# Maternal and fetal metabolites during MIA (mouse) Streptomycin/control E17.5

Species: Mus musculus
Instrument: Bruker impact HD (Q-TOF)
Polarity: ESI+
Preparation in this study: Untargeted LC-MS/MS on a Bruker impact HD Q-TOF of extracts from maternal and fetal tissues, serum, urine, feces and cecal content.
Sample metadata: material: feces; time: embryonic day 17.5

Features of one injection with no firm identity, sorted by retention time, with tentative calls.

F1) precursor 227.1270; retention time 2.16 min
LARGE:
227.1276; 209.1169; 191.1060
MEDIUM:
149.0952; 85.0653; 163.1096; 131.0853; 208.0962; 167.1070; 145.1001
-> Tentatively 12-hydroxyjasmonic acid, O=C(O)CC1CCC(=O)C1CC=CCCO or a related isomer (C12H18O4, [M+H]+).
Assigned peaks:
  85.0653: C5H9O+ loss of C7H10O3
  131.0853: C10H11+ loss of C2H8O4
  145.1001: C11H13+ loss of CH6O4
  149.0952: C10H13O+ loss of C2H6O3
  167.1070: C10H15O2+ loss of C2H4O2
  191.1060: C12H15O2+ loss of 2 H2O
  209.1169: C12H17O3+ loss of H2O
  227.1276: C12H19O4+ (precursor)
Possible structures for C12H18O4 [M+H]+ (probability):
  12-hydroxyjasmonic acid, O=C(O)CC1CCC(=O)C1CC=CCCO 45%
  4'-hydroxyjasmonic acid, CC(O)C=CCC1C(=O)CCC1CC(=O)O 3%
  not listed 52%

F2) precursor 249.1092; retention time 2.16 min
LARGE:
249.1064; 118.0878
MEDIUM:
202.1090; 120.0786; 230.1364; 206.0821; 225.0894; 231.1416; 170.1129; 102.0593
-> No formula scored well. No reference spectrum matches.

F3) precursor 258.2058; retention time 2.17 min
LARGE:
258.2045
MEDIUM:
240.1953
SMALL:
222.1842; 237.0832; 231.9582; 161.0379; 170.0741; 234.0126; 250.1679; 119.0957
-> Ion C14H28NO3+, likely [M+H]+ of C14H27NO3; structure open.
Assigned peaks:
  222.1842: C14H24NO+ loss of 2 H2O
  240.1953: C14H26NO2+ loss of H2O
  258.2045: C14H28NO3+ (precursor)

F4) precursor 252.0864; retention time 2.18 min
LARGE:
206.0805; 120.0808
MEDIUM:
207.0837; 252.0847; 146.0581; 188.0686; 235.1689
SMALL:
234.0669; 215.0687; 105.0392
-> Ion C12H14NO5+, likely [M+H]+ of C12H13NO5; structure open. This scan alone may not settle the call.
Assigned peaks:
  120.0808: C8H10N+ loss of C4H4O5
  206.0805: C11H12NO3+ loss of CH2O2
  252.0847: C12H14NO5+ (precursor)
Possible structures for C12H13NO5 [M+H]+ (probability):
  n-carboxyacetyl-d-phenylalanine, O=C(O)CC(=O)NC(Cc1ccccc1)C(=O)O 10%
  not listed 90%

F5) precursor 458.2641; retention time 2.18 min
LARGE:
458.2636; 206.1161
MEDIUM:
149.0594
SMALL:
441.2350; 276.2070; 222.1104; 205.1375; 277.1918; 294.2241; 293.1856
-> Ion C25H36N3O5+, likely [M+H]+ of C25H35N3O5; structure open. This scan alone may not settle the call.
Assigned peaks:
  149.0594: C9H9O2+
  206.1161: C12H16NO2+
  276.2070: C16H26N3O+ loss of C9H10O4
  293.1856: C16H25N2O3+ loss of C9H11NO2
  458.2636: C25H36N3O5+ (precursor)

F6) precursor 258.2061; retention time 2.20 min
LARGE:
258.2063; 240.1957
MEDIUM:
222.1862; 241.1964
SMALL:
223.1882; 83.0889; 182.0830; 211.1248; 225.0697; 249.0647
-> Ion C14H28NO3+, likely [M+H]+ of C14H27NO3; structure open.
Assigned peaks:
  240.1957: C14H26NO2+ loss of H2O
  258.2063: C14H28NO3+ (precursor)

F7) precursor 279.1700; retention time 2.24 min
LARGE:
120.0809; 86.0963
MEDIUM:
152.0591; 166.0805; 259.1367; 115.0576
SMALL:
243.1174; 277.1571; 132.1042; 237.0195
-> Tentatively H-Leu-Phe-OH, CC(C)CC(N)C(=O)NC(Cc1ccccc1)C(=O)O or a related isomer (C15H22N2O3, [M+H]+).
Assigned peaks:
  86.0963: C5H12N+ loss of C10H11NO3
  120.0809: C8H10N+ loss of C7H13NO3
Possible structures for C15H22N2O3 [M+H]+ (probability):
  H-Leu-Phe-OH, CC(C)CC(N)C(=O)NC(Cc1ccccc1)C(=O)O 35%
  H-Ile-Phe, CCC(C)C(N)C(=O)NC(Cc1ccccc1)C(=O)O 4%
  not listed 61%

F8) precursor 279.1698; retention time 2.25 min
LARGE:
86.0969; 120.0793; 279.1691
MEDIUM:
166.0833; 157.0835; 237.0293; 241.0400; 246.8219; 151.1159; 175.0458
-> Ion C15H23N2O3+, likely [M+H]+ of C15H22N2O3; structure open.

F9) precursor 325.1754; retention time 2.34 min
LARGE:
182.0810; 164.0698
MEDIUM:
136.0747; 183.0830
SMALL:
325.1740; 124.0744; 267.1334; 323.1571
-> Ion formula probably C16H25N2O5+. This spectrum alone may not be enough to confirm it.
Assigned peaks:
  124.0744: C7H10NO+
  136.0747: C8H10NO+ loss of C8H15NO4
  164.0698: C9H10NO2+ loss of C7H15NO3
  182.0810: C9H12NO3+ loss of C7H13NO2
  267.1334: C13H19N2O4+ loss of C3H6O
  325.1740: C16H25N2O5+ (precursor)

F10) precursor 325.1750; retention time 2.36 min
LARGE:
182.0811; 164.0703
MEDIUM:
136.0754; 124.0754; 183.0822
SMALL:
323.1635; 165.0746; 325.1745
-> Ion formula probably C16H25N2O5+. This spectrum alone may not be enough to confirm it.
Assigned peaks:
  124.0754: C7H10NO+
  136.0754: C8H10NO+ loss of C8H15NO4
  164.0703: C9H10NO2+ loss of C7H15NO3
  182.0811: C9H12NO3+ loss of C7H13NO2
  325.1745: C16H25N2O5+ (precursor)

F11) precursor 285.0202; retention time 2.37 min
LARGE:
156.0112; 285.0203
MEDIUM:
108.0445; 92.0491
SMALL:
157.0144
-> [M+H]+ of C10H9ClN4O2S; best candidate, uncertain: Sulfachloropyridazine, Nc1ccc(S(=O)(=O)Nc2ccc(Cl)nn2)cc1.
Assigned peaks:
  92.0491: C6H6N+ loss of C4H4ClN3O2S
  108.0445: C6H6NO+ loss of C4H4ClN3OS
  156.0112: C6H6NO2S+ loss of C4H4ClN3
  285.0203: C10H10ClN4O2S+ (precursor)
Possible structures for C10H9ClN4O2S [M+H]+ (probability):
  Sulfachloropyridazine, Nc1ccc(S(=O)(=O)Nc2ccc(Cl)nn2)cc1 61%
  Sulfaclozine, Nc1ccc(S(=O)(=O)Nc2cncc(Cl)n2)cc1 4%
  not listed 35%

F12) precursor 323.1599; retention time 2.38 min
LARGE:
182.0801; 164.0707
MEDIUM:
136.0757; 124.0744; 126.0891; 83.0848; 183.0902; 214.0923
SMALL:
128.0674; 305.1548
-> Ion formula probably C16H23N2O5+. This spectrum alone may not be enough to confirm it.
Assigned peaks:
  83.0848: C6H11+
  124.0744: C7H10NO+ loss of C9H13NO4
  136.0757: C8H10NO+ loss of C8H13NO4
  164.0707: C9H10NO2+ loss of C7H13NO3
  182.0801: C9H12NO3+ loss of C7H11NO2

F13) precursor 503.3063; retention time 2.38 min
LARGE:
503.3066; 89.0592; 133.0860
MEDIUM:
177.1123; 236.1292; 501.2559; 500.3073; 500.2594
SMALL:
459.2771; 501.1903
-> By mass alone: 133.0860 C6H13O3+, 89.0592 C4H9O2+. Possible markers: 133.0860 (polyethylene glycol unit), 89.0592 (polyethylene glycol unit). No formula scored well. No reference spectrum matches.

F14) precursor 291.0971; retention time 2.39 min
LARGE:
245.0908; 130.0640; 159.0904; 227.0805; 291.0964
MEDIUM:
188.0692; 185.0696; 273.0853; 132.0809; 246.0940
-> [M+H]+ of C14H14N2O5; best candidate, uncertain: Malonyltryptophan, O=C(O)CC(=O)NC(Cc1c[nH]c2ccccc12)C(=O)O.
Assigned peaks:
  130.0640: C9H8N+ loss of C5H7NO5
  132.0809: C9H10N+ loss of C5H5NO5
  159.0904: C10H11N2+ loss of C4H4O5
  185.0696: C11H9N2O+ loss of C3H6O4
  188.0692: C11H10NO2+ loss of C3H5NO3
  227.0805: C13H11N2O2+ loss of CH2O2 + H2O
  245.0908: C13H13N2O3+ loss of CH2O2
  273.0853: C14H13N2O4+ loss of H2O
  291.0964: C14H15N2O5+ (precursor)
Possible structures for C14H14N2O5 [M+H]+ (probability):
  Malonyltryptophan, O=C(O)CC(=O)NC(Cc1c[nH]c2ccccc12)C(=O)O 65%
  not listed 35%

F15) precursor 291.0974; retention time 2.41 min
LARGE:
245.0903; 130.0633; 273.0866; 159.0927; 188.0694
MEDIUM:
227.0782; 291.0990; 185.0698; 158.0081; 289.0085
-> Composition C14H15N2O5+; not identified further.

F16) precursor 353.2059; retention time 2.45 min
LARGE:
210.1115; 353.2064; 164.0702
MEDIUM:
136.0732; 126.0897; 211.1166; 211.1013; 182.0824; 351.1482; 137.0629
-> Tentative formulas, best first: C18H29N2O5+ 0.58. The first would be C18H28N2O5 as [M+H]+. Assuming C18H29N2O5+: assigned ions: 210.1115 C11H16NO3+, 164.0702 C9H10NO2+. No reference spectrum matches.

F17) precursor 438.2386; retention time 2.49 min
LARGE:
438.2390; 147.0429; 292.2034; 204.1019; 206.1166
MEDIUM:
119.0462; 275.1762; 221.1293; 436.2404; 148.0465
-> [M+H]+ of C25H31N3O4, probably Dicoumaroyl Spermidine, O=C(C=Cc1ccc(O)cc1)NCCCCNCCCNC(=O)C=Cc1ccc(O)cc1.
Assigned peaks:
  147.0429: C9H7O2+ coumaroyl acylium
  204.1019: C12H14NO2+ (piece *CCCNC(=O)C=Cc1ccc(O)cc1)
  206.1166: C12H16NO2+ (piece *CCCNC(=O)C=Cc1ccc(O)cc1)
  292.2034: C18H28O3+•
  438.2390: C25H32N3O4+ (precursor)
Possible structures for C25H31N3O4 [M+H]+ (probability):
  Dicoumaroyl Spermidine, O=C(C=Cc1ccc(O)cc1)NCCCCNCCCNC(=O)C=Cc1ccc(O)cc1 82%
  not listed 18%

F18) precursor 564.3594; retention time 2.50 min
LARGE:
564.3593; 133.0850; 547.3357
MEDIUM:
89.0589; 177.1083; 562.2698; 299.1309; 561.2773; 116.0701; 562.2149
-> Composition C24H54NO13+; not identified further. This scan alone may not settle the call.

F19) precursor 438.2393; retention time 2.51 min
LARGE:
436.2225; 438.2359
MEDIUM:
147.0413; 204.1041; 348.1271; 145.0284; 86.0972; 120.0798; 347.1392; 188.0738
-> Composition C25H32N3O4+; not identified further. This scan alone may not settle the call.

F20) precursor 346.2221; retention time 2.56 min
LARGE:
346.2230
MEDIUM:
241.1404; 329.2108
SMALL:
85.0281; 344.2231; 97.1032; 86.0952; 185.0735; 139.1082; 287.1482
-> Losses from the precursor: C3H9N to 287.1482. By mass alone: 85.0281 C4H5O2+. No formula scored well. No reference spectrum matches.

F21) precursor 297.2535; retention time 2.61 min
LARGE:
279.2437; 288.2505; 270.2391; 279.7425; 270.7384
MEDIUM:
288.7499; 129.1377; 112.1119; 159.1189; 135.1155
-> Ion formula probably C17H33N2O2+. Much of the strong signal is not assigned to this ion.

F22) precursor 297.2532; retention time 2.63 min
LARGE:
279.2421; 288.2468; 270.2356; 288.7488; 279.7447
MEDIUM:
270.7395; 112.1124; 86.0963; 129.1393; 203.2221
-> Ion formula probably C17H33N2O2+. Much of the strong signal is not assigned to this ion.

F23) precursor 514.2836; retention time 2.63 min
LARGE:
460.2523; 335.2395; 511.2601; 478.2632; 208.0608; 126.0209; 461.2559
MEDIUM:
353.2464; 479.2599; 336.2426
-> Ion C26H44NO7S+, likely [M+H]+ of C26H43NO7S; structure open.

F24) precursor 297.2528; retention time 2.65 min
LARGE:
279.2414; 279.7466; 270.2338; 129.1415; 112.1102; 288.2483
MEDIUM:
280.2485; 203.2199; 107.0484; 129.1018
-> Ion formula probably C17H33N2O2+. Much of the strong signal is not assigned to this ion.

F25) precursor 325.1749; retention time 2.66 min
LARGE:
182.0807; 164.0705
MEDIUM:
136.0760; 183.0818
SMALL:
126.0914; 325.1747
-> Ion C16H25N2O5+, likely [M+H]+ of C16H24N2O5; structure open. This scan alone may not settle the call.
Assigned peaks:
  126.0914: C7H12NO+ loss of C9H13NO4
  136.0760: C8H10NO+ loss of C8H15NO4
  164.0705: C9H10NO2+ loss of C7H15NO3
  182.0807: C9H12NO3+ loss of C7H13NO2
  325.1747: C16H25N2O5+ (precursor)

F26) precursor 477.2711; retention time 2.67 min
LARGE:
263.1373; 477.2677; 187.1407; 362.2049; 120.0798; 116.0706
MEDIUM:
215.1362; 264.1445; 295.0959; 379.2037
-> Composition C24H37N4O6+; not identified further. This scan alone may not settle the call.

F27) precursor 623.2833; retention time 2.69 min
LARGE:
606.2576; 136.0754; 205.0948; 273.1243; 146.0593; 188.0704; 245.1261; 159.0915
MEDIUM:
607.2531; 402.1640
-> Ion formula probably C31H39N6O8+. This scan alone may not settle the call.
Assigned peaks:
  136.0754: C8H10NO+
  146.0593: C9H8NO+
  159.0915: C10H11N2+
  188.0704: C11H10NO2+
  245.1261: C12H15N5O+•
  273.1243: C18H15N3+•
  402.1640: C20H24N3O6+

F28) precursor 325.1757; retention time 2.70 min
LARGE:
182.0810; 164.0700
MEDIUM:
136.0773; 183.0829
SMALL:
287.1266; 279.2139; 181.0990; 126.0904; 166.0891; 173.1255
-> Ion C16H25N2O5+, likely [M+H]+ of C16H24N2O5; structure open. This scan alone may not settle the call.
Assigned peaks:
  126.0904: C7H12NO+ loss of C9H13NO4
  164.0700: C9H10NO2+ loss of C7H15NO3
  182.0810: C9H12NO3+ loss of C7H13NO2

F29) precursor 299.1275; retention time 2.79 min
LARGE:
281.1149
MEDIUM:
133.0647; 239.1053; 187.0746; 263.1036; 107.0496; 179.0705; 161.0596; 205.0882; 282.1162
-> Composition C18H19O4+; not identified further. This ion alone may not settle the call.

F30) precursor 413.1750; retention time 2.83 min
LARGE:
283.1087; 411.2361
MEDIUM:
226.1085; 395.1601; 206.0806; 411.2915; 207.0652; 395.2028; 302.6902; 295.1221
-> Ion formula probably C19H29N2O6S+. This scan alone may not settle the call.
